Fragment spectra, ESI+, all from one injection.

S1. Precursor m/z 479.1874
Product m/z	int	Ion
70.0659	78.6	C4H8N+
72.0815	51.2	C4H10N+
84.0450	42.2	C4H6NO+
84.0814	20.9	C5H10N+
86.0970	28.7	C5H12N+
96.0450	13.8	C5H6NO+
98.0605	12.3	C5H8NO+
102.0554	8.7	C4H8NO2+
110.0716	48.3
116.0710	32.1	C5H10NO2+
120.0811	11.4	C8H10N+
126.0551	28.3	C6H8NO2+
129.1024	14.9	C6H13N2O+
130.0500	13.0	C5H8NO3+
136.0758	73.9	C8H10NO+
137.0460	7.7
138.0551	100.0	C7H8NO2+
139.0586	32.7
140.0603	16.6
144.0656	21.6	C6H10NO3+
147.0766	6.3	C5H11N2O3+
148.0605	24.9	C5H10NO4+
156.0767	7.2
168.0656	22.8	C8H10NO3+
169.0694	9.3
170.0704	6.8
186.0760	20.0	C8H12NO4+
187.0803	6.2
188.0811	6.8
204.0868	27.8	C8H14NO5+
205.0903	12.2
206.0917	18.7
219.0977	18.1	C8H15N2O5+
229.1546	20.7	C11H21N2O3+
235.1436	28.0	C13H19N2O2+
263.1383	11.5
Assignment: Ion formula probably C19H31N2O12+. Eluted at 7.3 min.

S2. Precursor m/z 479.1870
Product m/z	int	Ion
84.0450	7.1	C4H6NO+
96.0449	7.3	C5H6NO+
97.0289	2.3
98.0605	5.6	C5H8NO+
109.0287	2.5
126.0551	22.9	C6H8NO2+
138.0550	100.0	C7H8NO2+
144.0656	19.4	C6H10NO3+
168.0655	22.9	C8H10NO3+
186.0762	23.2	C8H12NO4+
204.0867	37.3	C8H14NO5+
Assignment: Likely (NAG)(NAM)-None, CC(=O)NC1C(OC2C(CO)OC(O)C(NC(C)=O)C2OC(C)C(=O)O)OC(CO)C(O)C1O or a close isomer (C19H32N2O13, [M+H-H2O]+). Class: Organooxygen compounds. Eluted at 7.1 min.
Ranked candidates: (NAG)(NAM)-None, CC(=O)NC1C(OC2C(CO)OC(O)C(NC(C)=O)C2OC(C)C(=O)O)OC(CO)C(O)C1O as [M+H-H2O]+ 48% | (NAG)(anNAM)-None, CC(=O)NC1C(OC2C3COC(O3)C(NC(C)=O)C2OC(C)C(=O)O)OC(CO)C(O)C1O as [M+H]+ 7% | beta-MurNAc-(1->4)-GlcpNAc, CC(=O)NC1C(O)OC(CO)C(OC2OC(CO)C(O)C(OC(C)C(=O)O)C2NC(C)=O)C1O as [M+H-H2O]+ 7% | CC(=O)NC1C(OC(=O)C(C)OC2C(O)C(CO)OC(O)C2NC(C)=O)OC(CO)C(O)C1O as [M+H-H2O]+ 3% | not listed 35%

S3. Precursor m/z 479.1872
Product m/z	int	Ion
70.0658	25.8	C4H8N+
72.0814	4.6	C4H10N+
84.0450	13.1	C4H6NO+
84.0814	7.8	C5H10N+
86.0970	16.5	C5H12N+
96.0448	13.1	C5H6NO+
98.0607	8.8	C5H8NO+
110.0718	23.0
116.0710	31.9	C5H10NO2+
120.0810	6.0	C8H10N+
126.0551	22.4	C6H8NO2+
127.0394	3.6
127.0587	7.2
129.1026	3.7
130.0866	3.7
136.0758	16.1	C8H10NO+
137.0459	6.5
138.0550	100.0	C7H8NO2+
139.0585	31.9
140.0603	18.2
144.0654	17.2	C6H10NO3+
145.0690	7.1
146.0704	5.7
168.0656	24.1	C8H10NO3+
169.0691	8.2
170.0705	6.1
186.0762	17.7	C8H12NO4+
187.0801	11.1
188.0813	8.7
204.0869	27.0	C8H14NO5+
205.0897	15.7	C15H11N+•
206.0921	17.3
229.1548	23.6	C11H21N2O3+
229.1759	3.2
235.1439	3.8
253.0935	7.3
Assignment: Likely (NAG)(NAM)-None, CC(=O)NC1C(OC2C(CO)OC(O)C(NC(C)=O)C2OC(C)C(=O)O)OC(CO)C(O)C1O or a close isomer (C19H32N2O13, [M+H-H2O]+). Class: Organooxygen compounds. Eluted at 7.2 min.
Ranked candidates: (NAG)(NAM)-None, CC(=O)NC1C(OC2C(CO)OC(O)C(NC(C)=O)C2OC(C)C(=O)O)OC(CO)C(O)C1O as [M+H-H2O]+ 13% | (NAG)(anNAM)-None, CC(=O)NC1C(OC2C3COC(O3)C(NC(C)=O)C2OC(C)C(=O)O)OC(CO)C(O)C1O as [M+H]+ 4% | not listed 83%

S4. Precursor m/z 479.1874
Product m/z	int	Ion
70.0659	38.7	C4H8N+
72.0815	21.7	C4H10N+
81.0340	4.1	C5H5O+
84.0450	24.7	C4H6NO+
84.0813	13.4	C5H10N+
86.0970	26.1	C5H12N+
96.0449	11.2	C5H6NO+
98.0606	9.8	C5H8NO+
102.0553	5.4	C4H8NO2+
110.0716	29.5
116.0709	38.2	C5H10NO2+
120.0810	9.8	C8H10N+
126.0552	26.1	C6H8NO2+
127.0585	8.2
129.1023	10.1	C6H13N2O+
130.0501	5.5	C5H8NO3+
136.0758	43.8	C8H10NO+
137.0458	9.3
138.0551	100.0	C7H8NO2+
139.0586	30.2
140.0600	19.3
144.0657	20.4	C6H10NO3+
148.0603	9.5	C5H10NO4+
168.0655	21.9	C8H10NO3+
169.0691	9.5
170.0701	5.5
186.0762	18.4	C8H12NO4+
187.0803	6.8
188.0809	8.6
204.0867	28.2	C8H14NO5+
205.0904	13.4
206.0914	15.8
219.0980	8.7	C8H15N2O5+
229.1548	28.4	C11H21N2O3+
235.1438	14.7	C13H19N2O2+
263.1393	8.9	C14H19N2O3+
Assignment: Ion C19H31N2O12+, likely [M+H]+ of C19H30N2O12; structure open. Eluted at 7.2 min.

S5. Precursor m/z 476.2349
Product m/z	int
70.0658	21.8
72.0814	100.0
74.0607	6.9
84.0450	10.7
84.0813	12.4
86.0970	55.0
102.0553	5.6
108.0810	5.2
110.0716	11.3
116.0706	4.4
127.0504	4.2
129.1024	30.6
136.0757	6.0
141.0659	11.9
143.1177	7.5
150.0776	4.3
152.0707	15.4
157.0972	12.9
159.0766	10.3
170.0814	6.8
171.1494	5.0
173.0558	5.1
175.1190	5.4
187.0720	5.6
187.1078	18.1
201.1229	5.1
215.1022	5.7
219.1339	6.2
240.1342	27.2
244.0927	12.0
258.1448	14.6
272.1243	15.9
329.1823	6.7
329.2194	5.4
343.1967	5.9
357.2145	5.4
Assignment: Low-mass fragments fit 173.0558 C6H9N2O4+, 171.1494 C9H19N2O+, 170.0814 C8H12NO3+, 159.0766 C6H11N2O3+, 157.0972 C7H13N2O2+, 152.0707 C8H10NO2+, 143.1177 C7H15N2O+, 141.0659 C6H9N2O2+, 136.0757 C8H10NO+, 129.1024 C6H13N2O+, 110.0716 C5H8N3+, 108.0810 C7H10N+, 102.0553 C4H8NO2+, 86.0970 C5H12N+, 84.0813 C5H10N+, 84.0450 C4H6NO+. Formula: undetermined. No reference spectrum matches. Eluted at 7.3 min.

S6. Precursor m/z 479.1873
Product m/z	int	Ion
70.0658	24.6	C4H8N+
72.0815	8.4	C4H10N+
84.0451	14.6	C4H6NO+
84.0814	11.7	C5H10N+
86.0970	18.5	C5H12N+
96.0449	10.8	C5H6NO+
97.0290	3.9
98.0606	8.3	C5H8NO+
101.0716	4.1	C4H9N2O+
110.0717	18.3
116.0709	36.7	C5H10NO2+
120.0812	5.9	C8H10N+
126.0551	26.0	C6H8NO2+
127.0586	7.7
129.1022	7.2	C6H13N2O+
130.0868	4.4	C6H12NO2+
136.0758	22.9	C8H10NO+
137.0459	8.8
138.0551	100.0	C7H8NO2+
139.0585	33.7
140.0597	17.0
144.0656	20.5	C6H10NO3+
145.0697	6.2
146.0704	5.4
168.0654	21.4	C8H10NO3+
169.0695	6.6
170.0715	6.3
186.0760	18.7	C8H12NO4+
187.0801	6.5
188.0808	9.8
204.0866	26.4	C8H14NO5+
205.0906	12.5
206.0918	16.4
229.1547	26.5	C11H21N2O3+
235.1451	5.2	C13H19N2O2+
253.0938	4.7
Assignment: Ion C19H31N2O12+, likely [M+H]+ of C19H30N2O12; structure open. Eluted at 7.2 min.

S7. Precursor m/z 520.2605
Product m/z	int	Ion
70.0658	30.3	C4H8N+
72.0815	100.0	C4H10N+
74.0607	15.4	C3H8NO+
84.0449	7.3	C4H6NO+
84.0813	12.7	C5H10N+
86.0970	34.3	C5H12N+
101.0715	3.5
102.0554	6.6	C4H8NO2+
110.0716	10.9	C5H8N3+
115.0505	4.2	C4H7N2O2+
116.0709	3.9
120.0659	3.3
129.1024	6.8	C6H13N2O+
130.0499	4.7	C5H8NO3+
131.0815	4.9	C5H11N2O2+
141.0656	5.2	C6H9N2O2+
157.0608	9.1	C6H9N2O3+
159.0764	5.4	C6H11N2O3+
171.1489	4.4	C9H19N2O+
175.0715	7.8	C6H11N2O4+
187.0710	5.5	C7H11N2O4+
187.1442	8.1	C9H19N2O2+
201.1233	5.9	C9H17N2O3+
203.0663	15.2	C7H11N2O5+
215.1389	4.2	C10H19N2O3+
219.1340	7.4	C9H19N2O4+
244.1655	4.8	C11H22N3O3+
270.1079	7.6
274.1400	3.4
288.1185	9.0
302.1346	37.2	C12H20N3O6+
355.1978	6.4
373.2078	5.7
383.1920	3.4
401.2030	7.4	C17H29N4O7+
502.2497	4.0
Assignment: Ion formula probably C21H38N5O10+. This ion alone may not settle the call. Eluted at 7.3 min.

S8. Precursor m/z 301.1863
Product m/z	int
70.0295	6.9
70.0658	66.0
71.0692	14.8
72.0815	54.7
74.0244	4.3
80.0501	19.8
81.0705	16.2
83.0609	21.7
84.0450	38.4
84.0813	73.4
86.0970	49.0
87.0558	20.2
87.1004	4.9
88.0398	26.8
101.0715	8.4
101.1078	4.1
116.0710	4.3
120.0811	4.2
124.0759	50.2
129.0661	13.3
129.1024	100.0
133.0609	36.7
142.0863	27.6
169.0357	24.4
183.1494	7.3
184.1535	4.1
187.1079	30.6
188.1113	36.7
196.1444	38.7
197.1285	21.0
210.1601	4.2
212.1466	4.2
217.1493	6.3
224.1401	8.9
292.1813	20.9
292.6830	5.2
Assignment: Low-mass fragments fit 142.0863 C7H12NO2+, 129.1024 C6H13N2O+, 129.0661 C5H9N2O2+, 124.0759 C7H10NO+, 101.0715 C4H9N2O+, 88.0398 C3H6NO2+, 87.0558 C3H7N2O+, 86.0970 C5H12N+, 84.0813 C5H10N+, 84.0450 C4H6NO+, 83.0609 C4H7N2+, 81.0705 C6H9+, 80.0501 C5H6N+. Formula: undetermined. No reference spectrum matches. Eluted at 6.8 min.

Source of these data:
Sample origin: Streptomyces clavuligerus
Sample metadata: strain: ATCC 27064
Project: Streptomyces clavuligerus Lab
Tags: Specialized metabolites
Accession: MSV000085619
